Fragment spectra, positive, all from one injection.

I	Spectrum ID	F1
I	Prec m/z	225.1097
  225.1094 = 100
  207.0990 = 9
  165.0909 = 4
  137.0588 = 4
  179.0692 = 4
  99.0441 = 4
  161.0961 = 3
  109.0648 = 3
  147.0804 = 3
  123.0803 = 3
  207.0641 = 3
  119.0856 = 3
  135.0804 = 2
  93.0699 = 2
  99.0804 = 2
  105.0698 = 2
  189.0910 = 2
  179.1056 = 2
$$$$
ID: Losses from the precursor: H2O to 207.0990. Assigned ions: 207.0990 C10H16NaO3+, 165.0909 C10H13O2+. Ion C10H18NaO4+, likely [M+Na]+ of C10H18O4; structure open. Elutes at 2.5 min.

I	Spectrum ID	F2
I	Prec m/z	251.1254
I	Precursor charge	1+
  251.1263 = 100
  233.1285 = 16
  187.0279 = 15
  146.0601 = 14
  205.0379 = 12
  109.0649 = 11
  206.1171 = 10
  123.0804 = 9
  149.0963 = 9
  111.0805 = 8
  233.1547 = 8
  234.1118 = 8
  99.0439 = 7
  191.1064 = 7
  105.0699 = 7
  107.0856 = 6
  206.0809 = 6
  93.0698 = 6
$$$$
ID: Ion C12H20NaO4+, likely [M+Na]+ of C12H20O4; structure open. This ion alone may not settle the call. Elutes at 2.6 min.

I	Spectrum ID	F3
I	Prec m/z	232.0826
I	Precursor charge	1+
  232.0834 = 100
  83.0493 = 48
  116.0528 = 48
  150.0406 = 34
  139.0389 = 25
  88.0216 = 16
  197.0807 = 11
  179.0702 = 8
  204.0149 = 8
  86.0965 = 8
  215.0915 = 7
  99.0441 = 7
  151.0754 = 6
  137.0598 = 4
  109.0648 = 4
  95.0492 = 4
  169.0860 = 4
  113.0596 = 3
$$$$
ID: Fragments with one fitting formula: 139.0389 C7H7O3+, 86.0965 C5H12N+, 83.0493 C5H7O+. Often a marker: 86.0965 (leucine or isoleucine immonium); isomers are possible. Formula candidates: C10H18NOS2+ 0.13. Elutes at 2.6 min.

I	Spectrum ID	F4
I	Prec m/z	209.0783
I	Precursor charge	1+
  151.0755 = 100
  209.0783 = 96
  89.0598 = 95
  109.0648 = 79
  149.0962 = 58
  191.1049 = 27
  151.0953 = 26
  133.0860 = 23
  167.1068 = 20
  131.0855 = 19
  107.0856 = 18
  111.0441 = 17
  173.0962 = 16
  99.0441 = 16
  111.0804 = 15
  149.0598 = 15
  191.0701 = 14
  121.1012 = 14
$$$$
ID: Ion C9H14NaO4+, likely [M+Na]+ of C9H14O4; structure open. This ion alone may not settle the call. Elutes at 2.6 min.

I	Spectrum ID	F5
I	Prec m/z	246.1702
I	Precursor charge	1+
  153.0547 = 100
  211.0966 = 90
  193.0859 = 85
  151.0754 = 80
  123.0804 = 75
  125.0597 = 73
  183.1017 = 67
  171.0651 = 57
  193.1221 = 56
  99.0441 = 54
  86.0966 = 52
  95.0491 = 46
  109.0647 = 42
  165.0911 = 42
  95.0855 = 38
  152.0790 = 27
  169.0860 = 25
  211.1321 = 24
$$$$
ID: Losses from the precursor: H2O + NH3 to 211.1321. Peaks explained: 183.1017 C10H15O3+, 151.0754 C9H11O2+, 125.0597 C7H9O2+. Ion formula probably C12H24NO4+. Elutes at 2.6 min.

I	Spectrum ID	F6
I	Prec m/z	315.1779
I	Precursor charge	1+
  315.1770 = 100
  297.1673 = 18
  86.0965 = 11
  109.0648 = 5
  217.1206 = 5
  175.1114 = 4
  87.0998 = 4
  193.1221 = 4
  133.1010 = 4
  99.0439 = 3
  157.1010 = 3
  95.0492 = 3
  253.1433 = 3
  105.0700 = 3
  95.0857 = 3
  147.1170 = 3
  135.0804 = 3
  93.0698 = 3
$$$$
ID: Losses from the precursor: H2O to 297.1673. Fragments with one fitting formula: 109.0648 C7H9O+, 99.0439 C5H7O2+, 86.0965 C5H12N+. Often a marker: 86.0965 (leucine or isoleucine immonium); isomers are possible. Elutes at 2.6 min.

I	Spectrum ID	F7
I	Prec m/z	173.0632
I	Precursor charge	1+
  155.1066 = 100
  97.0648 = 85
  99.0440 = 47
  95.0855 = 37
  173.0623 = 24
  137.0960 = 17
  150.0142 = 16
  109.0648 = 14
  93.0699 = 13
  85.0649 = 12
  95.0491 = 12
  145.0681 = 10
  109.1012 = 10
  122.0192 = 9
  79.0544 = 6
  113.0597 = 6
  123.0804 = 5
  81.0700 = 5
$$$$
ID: Losses from the precursor: CO to 145.0681. Fragments: 99.0440 C5H7O2+, 97.0648 C6H9O+. Ion formula probably C8H13O2S+. Elutes at 2.6 min.

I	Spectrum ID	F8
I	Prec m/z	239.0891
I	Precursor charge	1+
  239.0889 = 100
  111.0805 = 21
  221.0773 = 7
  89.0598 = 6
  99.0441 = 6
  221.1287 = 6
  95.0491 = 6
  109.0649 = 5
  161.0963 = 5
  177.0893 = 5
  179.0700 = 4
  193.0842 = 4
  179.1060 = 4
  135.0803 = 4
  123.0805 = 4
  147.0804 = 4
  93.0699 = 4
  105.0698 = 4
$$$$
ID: Losses from the precursor: H2O to 221.0773, CH2O2 to 193.0842. Fragment formulas: 111.0805 C7H11O+, 99.0441 C5H7O2+, 95.0491 C6H7O+, 89.0598 C4H9O2+. Ion C10H16NaO5+, likely [M+Na]+ of C10H16O5; structure open. Elutes at 2.7 min.

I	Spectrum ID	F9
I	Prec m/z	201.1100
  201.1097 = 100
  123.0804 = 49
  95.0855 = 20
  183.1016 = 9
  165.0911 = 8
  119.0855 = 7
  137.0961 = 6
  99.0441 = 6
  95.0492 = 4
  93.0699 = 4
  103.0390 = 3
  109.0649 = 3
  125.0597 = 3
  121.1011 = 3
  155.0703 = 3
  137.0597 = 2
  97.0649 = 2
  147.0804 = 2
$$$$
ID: Ion formula probably C6H13N6O2+. This ion alone may not settle the call. Elutes at 2.7 min.

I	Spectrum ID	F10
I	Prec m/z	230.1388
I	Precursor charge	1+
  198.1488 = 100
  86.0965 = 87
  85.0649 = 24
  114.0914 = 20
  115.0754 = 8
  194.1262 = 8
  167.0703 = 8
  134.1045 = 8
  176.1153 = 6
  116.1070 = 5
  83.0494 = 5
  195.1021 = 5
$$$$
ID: Fragment formulas: 115.0754 C6H11O2+, 85.0649 C5H9O+. Composition C11H20NO4+; not identified further. Elutes at 2.7 min.

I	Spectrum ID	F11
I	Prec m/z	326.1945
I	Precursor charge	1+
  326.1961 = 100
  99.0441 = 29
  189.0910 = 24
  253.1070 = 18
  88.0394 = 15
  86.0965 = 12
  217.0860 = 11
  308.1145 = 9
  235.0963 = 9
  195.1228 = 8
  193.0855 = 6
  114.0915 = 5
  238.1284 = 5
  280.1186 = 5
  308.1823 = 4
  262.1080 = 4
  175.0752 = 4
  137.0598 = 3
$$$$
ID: Fragments with one fitting formula: 99.0441 C5H7O2+, 88.0394 C3H6NO2+, 86.0965 C5H12N+. Often a marker: 86.0965 (leucine or isoleucine immonium); isomers are possible. Elutes at 2.8 min.

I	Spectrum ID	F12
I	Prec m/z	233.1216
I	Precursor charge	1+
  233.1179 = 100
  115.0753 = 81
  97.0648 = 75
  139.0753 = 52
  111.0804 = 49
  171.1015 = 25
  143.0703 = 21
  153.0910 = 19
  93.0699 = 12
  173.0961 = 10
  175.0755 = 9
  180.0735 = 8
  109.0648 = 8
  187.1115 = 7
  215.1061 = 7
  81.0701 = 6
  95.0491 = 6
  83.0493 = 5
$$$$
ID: Fragments with one fitting formula: 115.0753 C6H11O2+, 111.0804 C7H11O+, 97.0648 C6H9O+. Formula candidates: C11H21O3S+ 0.30. Elutes at 2.8 min.

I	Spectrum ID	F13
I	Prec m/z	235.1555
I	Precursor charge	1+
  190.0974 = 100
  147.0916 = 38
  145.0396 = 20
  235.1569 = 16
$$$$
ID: Losses from the precursor: C2H7N to 190.0974. Formula candidates: C12H19N4O+ 0.68. Assuming C12H19N4O+: fragments: 190.0974 C10H12N3O+, 147.0916 C9H11N2+. Elutes at 2.8 min.

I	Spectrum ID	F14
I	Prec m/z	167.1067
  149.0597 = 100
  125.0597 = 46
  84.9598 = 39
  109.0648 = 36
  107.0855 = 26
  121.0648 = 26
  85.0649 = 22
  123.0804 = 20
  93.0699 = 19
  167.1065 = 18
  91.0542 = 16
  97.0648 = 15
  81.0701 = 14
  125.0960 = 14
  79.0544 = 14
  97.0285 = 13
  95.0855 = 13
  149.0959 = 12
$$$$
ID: Losses from the precursor: C3H6 to 125.0597, C2H4O2 to 107.0855. Main product ions: 125.0597 C7H9O2+, 109.0648 C7H9O+, 107.0855 C8H11+, 93.0699 C7H9+, 91.0542 C7H7+, 85.0649 C5H9O+. Ion C10H15O2+, likely [M+H]+ of C10H14O2; structure open. Elutes at 2.8 min.

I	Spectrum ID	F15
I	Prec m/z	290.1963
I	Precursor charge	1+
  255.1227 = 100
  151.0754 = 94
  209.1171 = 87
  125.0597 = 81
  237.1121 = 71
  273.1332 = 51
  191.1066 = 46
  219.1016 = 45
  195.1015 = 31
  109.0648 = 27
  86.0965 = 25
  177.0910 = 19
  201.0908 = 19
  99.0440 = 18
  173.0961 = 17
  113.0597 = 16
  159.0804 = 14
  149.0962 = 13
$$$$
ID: Fragments with one fitting formula: 113.0597 C6H9O2+, 99.0440 C5H7O2+, 86.0965 C5H12N+. Often a marker: 86.0965 (leucine or isoleucine immonium); isomers are possible. Elutes at 2.8 min.

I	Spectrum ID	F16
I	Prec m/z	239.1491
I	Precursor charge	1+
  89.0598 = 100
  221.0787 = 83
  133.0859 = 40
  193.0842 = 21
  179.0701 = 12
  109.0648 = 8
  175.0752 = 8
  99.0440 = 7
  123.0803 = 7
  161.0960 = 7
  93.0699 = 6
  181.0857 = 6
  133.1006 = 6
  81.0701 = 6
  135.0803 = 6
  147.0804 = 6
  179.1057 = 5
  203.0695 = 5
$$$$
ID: Main product ions: 109.0648 C7H9O+, 99.0440 C5H7O2+, 93.0699 C7H9+, 89.0598 C4H9O2+, 81.0701 C6H9+. Tentatively pentaethylene glycol, OCCOCCOCCOCCOCCO (C10H22O6, [M+H]+). Elutes at 2.9 min.
Structure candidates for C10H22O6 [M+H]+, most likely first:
  51% pentaethylene glycol, OCCOCCOCCOCCOCCO
  49% other

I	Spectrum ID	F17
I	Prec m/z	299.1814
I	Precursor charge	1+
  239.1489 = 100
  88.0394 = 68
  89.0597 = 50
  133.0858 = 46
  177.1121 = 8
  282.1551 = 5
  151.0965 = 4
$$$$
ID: Assigned ions: 282.1551 C11H24NO7+, 239.1489 C10H23O6+, 177.1121 C8H17O4+, 151.0965 C6H15O4+, 89.0597 C4H9O2+, 88.0394 C3H6NO2+. Likely NC(=O)OCCOCCOCCOCCOCCO (C11H23NO7, [M+NH4]+). Elutes at 2.9 min.
Structure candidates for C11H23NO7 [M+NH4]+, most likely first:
  74% NC(=O)OCCOCCOCCOCCOCCO
  26% other

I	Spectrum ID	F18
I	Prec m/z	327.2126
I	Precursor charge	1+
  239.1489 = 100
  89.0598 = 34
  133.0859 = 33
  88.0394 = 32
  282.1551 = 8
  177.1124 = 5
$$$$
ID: Main product ions: 239.1489 C10H23O6+, 89.0598 C4H9O2+. Ion C13H31N2O7+, likely [M+NH4]+ of C13H27NO7; structure open. Elutes at 2.9 min.

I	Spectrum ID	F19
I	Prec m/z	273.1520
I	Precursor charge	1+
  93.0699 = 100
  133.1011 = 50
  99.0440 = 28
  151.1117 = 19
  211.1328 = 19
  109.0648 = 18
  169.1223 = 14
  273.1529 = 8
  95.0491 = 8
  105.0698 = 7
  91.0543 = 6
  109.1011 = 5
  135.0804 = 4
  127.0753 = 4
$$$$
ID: Ion formula probably C14H25O3S+. Elutes at 2.9 min.

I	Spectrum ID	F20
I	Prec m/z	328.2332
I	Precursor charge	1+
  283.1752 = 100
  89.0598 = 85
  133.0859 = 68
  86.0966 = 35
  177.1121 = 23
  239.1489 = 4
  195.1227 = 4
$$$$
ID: Losses from the precursor: C2H7N to 283.1752. Main product ions: 283.1752 C12H27O7+, 239.1489 C10H23O6+, 177.1121 C8H17O4+, 89.0598 C4H9O2+. Ion formula probably C14H34NO7+. Class: Organooxygen compounds. Elutes at 3.0 min.

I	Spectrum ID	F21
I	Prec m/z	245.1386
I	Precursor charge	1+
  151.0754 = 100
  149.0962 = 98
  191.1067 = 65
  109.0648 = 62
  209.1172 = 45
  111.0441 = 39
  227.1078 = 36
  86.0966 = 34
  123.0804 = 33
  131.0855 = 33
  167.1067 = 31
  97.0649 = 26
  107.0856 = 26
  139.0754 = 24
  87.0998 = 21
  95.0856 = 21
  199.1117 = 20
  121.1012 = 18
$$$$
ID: Losses from the precursor: 2 H2O to 209.1172, 3 H2O to 191.1067. Fragments with one fitting formula: 111.0441 C6H7O2+, 109.0648 C7H9O+, 86.0966 C5H12N+. Often a marker: 86.0966 (leucine or isoleucine immonium); isomers are possible. Elutes at 3.0 min.

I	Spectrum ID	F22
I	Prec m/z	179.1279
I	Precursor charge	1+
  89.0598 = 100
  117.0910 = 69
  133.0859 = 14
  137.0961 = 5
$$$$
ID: Fragments: 117.0910 C6H13O2+, 89.0598 C4H9O2+. [M+H]+ of C8H18O4; a weak lead is 2-[2-(2-Ethoxyethoxy)ethoxy]ethanol, CCOCCOCCOCCO or something close to it. Elutes at 3.0 min.
Structure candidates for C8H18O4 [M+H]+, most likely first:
  28% 2-[2-(2-Ethoxyethoxy)ethoxy]ethanol, CCOCCOCCOCCO
  72% other

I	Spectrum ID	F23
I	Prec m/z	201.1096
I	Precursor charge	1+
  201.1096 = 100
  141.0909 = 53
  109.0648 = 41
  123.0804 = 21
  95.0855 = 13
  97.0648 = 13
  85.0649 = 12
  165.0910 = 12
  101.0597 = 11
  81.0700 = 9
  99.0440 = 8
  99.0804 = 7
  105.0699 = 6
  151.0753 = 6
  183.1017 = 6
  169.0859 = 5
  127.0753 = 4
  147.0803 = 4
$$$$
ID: Ion formula probably C6H13N6O2+. This ion alone may not settle the call. Elutes at 3.0 min.

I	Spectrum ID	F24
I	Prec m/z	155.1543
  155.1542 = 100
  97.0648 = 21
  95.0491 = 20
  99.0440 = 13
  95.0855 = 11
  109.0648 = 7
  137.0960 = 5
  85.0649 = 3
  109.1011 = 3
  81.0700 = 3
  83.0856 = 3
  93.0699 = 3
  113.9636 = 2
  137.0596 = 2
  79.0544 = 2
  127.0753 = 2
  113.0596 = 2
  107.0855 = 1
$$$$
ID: Fragments with one fitting formula: 109.1011 C8H13+, 95.0855 C7H11+, 81.0700 C6H9+. Elutes at 3.1 min.

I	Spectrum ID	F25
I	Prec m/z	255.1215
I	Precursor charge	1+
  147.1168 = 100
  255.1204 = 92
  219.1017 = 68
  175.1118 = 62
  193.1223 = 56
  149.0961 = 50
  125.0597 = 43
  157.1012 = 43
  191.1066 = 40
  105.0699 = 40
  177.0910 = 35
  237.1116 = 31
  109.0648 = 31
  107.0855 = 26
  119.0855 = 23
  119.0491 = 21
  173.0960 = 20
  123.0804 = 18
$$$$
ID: Losses from the precursor: H2O to 237.1116. Fragments with one fitting formula: 157.1012 C12H13+, 147.1168 C11H15+, 125.0597 C7H9O2+. Elutes at 3.1 min.

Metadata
Source given for the study: environmental samples
Instrument: Q Exactive
Preparation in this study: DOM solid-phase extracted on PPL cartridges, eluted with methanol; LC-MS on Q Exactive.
Run details: extract: PPL solid-phase extraction, methanol; setting: water depth 900 m; material: seawater dissolved organic matter (PPL extract)
Project: DOM - Patagonia Fjord
